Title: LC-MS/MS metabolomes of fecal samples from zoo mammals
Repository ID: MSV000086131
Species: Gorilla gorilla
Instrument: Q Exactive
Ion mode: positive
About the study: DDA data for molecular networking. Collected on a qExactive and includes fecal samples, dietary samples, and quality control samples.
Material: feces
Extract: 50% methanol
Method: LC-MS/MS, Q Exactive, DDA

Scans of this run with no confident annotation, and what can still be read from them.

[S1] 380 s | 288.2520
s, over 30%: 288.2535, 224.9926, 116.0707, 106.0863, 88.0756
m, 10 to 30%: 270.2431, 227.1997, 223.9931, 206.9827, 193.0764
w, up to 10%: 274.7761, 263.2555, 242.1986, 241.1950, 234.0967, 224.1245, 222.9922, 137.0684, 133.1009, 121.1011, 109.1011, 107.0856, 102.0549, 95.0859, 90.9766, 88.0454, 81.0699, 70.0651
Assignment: [M+H]+ of C16H33NO3; a weak lead is Lauryl diethanolamide, CCCCCCCCCCCC(=O)N(CCO)CCO or something close to it. Likely class: Fatty Acyls. Confidence 0.51.
Ranked candidates for C16H33NO3 [M+H]+: Lauryl diethanolamide, CCCCCCCCCCCC(=O)N(CCO)CCO, p=51%; none of these, p=49%
Peak assignments: 288.2535 C16H34NO3+ (precursor); 270.2431 C16H32NO2+; 227.1997 C14H27O2+; 116.0707 C5H10NO2+; 109.1011 C8H13+; 107.0856 C8H11+; 106.0863 C4H12NO2+; 88.0756 C4H10NO+; 81.0699 C6H9+; 70.0651 C4H8N+

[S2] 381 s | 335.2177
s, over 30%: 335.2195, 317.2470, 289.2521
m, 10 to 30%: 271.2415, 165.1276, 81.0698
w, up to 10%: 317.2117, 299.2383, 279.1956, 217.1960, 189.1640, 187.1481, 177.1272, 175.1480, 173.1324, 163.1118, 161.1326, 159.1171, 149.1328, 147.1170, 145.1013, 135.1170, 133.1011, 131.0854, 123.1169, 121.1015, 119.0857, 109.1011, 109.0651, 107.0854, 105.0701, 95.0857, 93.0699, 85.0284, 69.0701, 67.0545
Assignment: Likely formula C18H32O4 ([M+Na]+, ion C18H32NaO4+). Much of the strong signal is not assigned to this ion.

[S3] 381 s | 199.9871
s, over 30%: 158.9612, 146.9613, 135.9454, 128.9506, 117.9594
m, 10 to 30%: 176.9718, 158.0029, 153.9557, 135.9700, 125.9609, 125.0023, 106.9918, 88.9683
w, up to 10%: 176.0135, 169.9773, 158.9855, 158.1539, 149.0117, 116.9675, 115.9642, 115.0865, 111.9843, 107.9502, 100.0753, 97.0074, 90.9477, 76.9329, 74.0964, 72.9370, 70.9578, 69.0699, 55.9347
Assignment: Reads as inorganic or metal-containing ion. Confidence 0.80.

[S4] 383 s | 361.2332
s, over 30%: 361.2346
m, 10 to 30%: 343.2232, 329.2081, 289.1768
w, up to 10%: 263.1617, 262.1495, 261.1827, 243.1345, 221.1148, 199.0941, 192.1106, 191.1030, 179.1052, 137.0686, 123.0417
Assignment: Likely formula C20H34O4 ([M+Na]+, ion C20H34NaO4+). Confidence 0.89.
Peak assignments: 361.2346 C20H34NaO4+ (precursor); 343.2232 C20H32NaO3+; 329.2081 C19H30NaO3+; 289.1768 C16H26NaO3+; 263.1617 C14H24NaO3+; 261.1827 C15H26NaO2+; 243.1345 C14H20NaO2+; 221.1148 C11H18NaO3+; 199.0941 C8H16NaO4+; 123.0417 C5H8NaO2+

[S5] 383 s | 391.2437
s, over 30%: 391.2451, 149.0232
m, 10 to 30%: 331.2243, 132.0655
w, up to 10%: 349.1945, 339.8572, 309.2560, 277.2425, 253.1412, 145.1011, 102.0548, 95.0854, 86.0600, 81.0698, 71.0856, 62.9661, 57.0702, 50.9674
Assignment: Likely formula C21H36O5 ([M+Na]+, ion C21H36NaO5+). Confidence 0.85.
Peak assignments: 391.2451 C21H36NaO5+ (precursor); 331.2243 C19H32NaO3+; 253.1412 C12H22NaO4+; 149.0232 C8H5O3+; 145.1011 C11H13+; 95.0854 C7H11+; 81.0698 C6H9+; 71.0856 C5H11+; 57.0702 C4H9+

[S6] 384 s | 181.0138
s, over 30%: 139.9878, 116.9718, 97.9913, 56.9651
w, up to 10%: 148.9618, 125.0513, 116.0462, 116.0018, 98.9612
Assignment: Reads as inorganic or metal-containing ion. Confidence 0.80.

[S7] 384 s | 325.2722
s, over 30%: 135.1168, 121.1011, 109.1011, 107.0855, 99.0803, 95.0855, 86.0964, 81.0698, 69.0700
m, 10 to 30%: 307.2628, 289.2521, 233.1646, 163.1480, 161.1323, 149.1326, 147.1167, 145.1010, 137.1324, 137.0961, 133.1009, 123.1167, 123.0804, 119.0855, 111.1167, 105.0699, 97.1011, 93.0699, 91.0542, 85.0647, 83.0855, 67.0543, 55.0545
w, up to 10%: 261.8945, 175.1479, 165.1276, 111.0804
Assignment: Losses from the precursor: H2O to 307.2628, 2 H2O to 289.2521. Fragments with one fitting formula: 165.1276 C11H17O+, 163.1480 C12H19+, 149.1326 C11H17+, 137.1324 C10H17+, 137.0961 C9H13O+, 135.1168 C10H15+, 123.1167 C9H15+, 123.0804 C8H11O+, 121.1011 C9H13+, 119.0855 C9H11+, 111.1167 C8H15+, 111.0804 C7H11O+, 109.1011 C8H13+, 107.0855 C8H11+, 105.0699 C8H9+, 99.0803 C6H11O+, 97.1011 C7H13+, 95.0855 C7H11+, 93.0699 C7H9+, 91.0542 C7H7+, 86.0964 C5H12N+, 85.0647 C5H9O+, 83.0855 C6H11+, 81.0698 C6H9+, 69.0700 C5H9+, 67.0543 C5H7+, 55.0545 C4H7+.

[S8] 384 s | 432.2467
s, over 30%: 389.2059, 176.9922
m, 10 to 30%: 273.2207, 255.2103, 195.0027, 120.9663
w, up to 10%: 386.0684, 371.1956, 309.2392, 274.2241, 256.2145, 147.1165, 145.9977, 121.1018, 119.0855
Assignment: Likely the lipid LPE O-14:1 (C19H40NO6P, [M+Na]+). Confidence 0.84.
Peak assignments: 389.2059 C17H35NaO6P+; 371.1956 C17H33NaO5P+; 195.0027 C3H9NaO6P+; 176.9922 C3H7NaO5P+; 145.9977 C2H6NNaO3P+; 119.0855 C9H11+

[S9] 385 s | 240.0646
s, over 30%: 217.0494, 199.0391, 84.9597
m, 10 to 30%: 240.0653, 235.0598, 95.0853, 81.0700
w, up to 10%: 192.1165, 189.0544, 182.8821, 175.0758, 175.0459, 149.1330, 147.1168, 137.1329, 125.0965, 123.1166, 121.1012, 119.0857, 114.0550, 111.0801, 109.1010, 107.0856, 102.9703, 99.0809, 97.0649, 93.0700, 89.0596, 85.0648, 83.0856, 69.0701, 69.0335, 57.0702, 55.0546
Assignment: Likely calcium adduct ion: CaC8H14N3O3+. Confidence 0.84.

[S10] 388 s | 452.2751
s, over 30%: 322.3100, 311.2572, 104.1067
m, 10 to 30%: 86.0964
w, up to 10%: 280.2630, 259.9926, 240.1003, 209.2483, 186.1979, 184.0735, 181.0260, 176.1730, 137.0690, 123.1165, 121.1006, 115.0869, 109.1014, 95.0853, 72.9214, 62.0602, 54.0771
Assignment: Composition C21H43NO7P+; not identified further. Likely class: Glycerophospholipids. Confidence 0.99.
Peak assignments: 311.2572 C19H35O3+; 280.2630 C18H34NO+; 240.1003 C8H19NO5P+; 184.0735 C5H15NO4P+; 181.0260 C5H10O5P+; 123.1165 C9H15+; 121.1006 C9H13+; 109.1014 C8H13+; 104.1067 C5H14NO+; 95.0853 C7H11+; 86.0964 C5H12N+; 62.0602 C2H8NO+

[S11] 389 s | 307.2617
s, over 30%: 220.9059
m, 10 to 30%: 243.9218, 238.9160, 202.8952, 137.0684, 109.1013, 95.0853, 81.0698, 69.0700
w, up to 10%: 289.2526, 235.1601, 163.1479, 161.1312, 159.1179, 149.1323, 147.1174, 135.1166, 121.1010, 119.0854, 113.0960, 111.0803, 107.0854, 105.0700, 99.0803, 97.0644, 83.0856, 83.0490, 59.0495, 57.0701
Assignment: Composition C20H35O2+; not identified further. Much of the strong signal is not assigned to this ion.

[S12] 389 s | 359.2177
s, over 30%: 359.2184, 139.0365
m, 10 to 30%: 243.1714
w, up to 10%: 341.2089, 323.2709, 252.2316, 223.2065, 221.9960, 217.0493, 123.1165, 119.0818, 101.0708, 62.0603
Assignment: Likely formula C20H32O4 ([M+Na]+, ion C20H32NaO4+). Confidence 0.90.
Peak assignments: 359.2184 C20H32NaO4+ (precursor); 341.2089 C20H30NaO3+; 243.1714 C15H24NaO+; 139.0365 C5H8NaO3+

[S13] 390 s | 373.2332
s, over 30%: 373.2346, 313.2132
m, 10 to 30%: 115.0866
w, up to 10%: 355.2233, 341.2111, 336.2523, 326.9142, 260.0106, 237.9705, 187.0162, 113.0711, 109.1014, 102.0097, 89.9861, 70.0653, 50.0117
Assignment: Tentative composition C21H34NaO4+. A better scan would help confirm this. Confidence 0.88.
Peak assignments: 373.2346 C21H34NaO4+ (precursor); 355.2233 C21H32NaO3+; 313.2132 C19H30NaO2+

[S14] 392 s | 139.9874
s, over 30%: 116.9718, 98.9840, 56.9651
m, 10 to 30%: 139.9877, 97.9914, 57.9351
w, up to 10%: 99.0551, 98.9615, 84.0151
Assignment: Reads as inorganic or metal-containing ion. Confidence 0.80.

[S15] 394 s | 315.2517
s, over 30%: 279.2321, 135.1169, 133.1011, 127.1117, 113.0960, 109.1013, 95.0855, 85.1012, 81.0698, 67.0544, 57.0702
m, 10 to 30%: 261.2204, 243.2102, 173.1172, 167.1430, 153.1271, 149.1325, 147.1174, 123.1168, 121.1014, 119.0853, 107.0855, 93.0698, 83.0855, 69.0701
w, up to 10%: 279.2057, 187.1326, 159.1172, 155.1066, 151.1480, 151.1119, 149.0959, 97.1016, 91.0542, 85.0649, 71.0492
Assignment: Tentatively the lipid FA 18:1;O2 (C18H34O4, [M+H]+). Confidence 0.67.
Peak assignments: 279.2321 C18H31O2+; 261.2204 C18H29O+; 243.2102 C18H27+; 187.1326 C10H19O3+; 173.1172 C9H17O3+; 167.1430 C11H19O+; 159.1172 C12H15+; 155.1066 C9H15O2+; 153.1271 C10H17O+; 151.1480 C11H19+; 151.1119 C10H15O+; 149.1325 C11H17+; 149.0959 C10H13O+; 147.1174 C11H15+; 135.1169 C10H15+; 133.1011 C10H13+; 127.1117 C8H15O+; 123.1168 C9H15+; 121.1014 C9H13+; 119.0853 C9H11+; 113.0960 C7H13O+; 109.1013 C8H13+; 107.0855 C8H11+; 97.1016 C7H13+; 95.0855 C7H11+; 93.0698 C7H9+; 91.0542 C7H7+; 85.1012 C6H13+; 85.0649 C5H9O+; 83.0855 C6H11+; 81.0698 C6H9+; 71.0492 C4H7O+; 69.0701 C5H9+; 67.0544 C5H7+; 57.0702 C4H9+
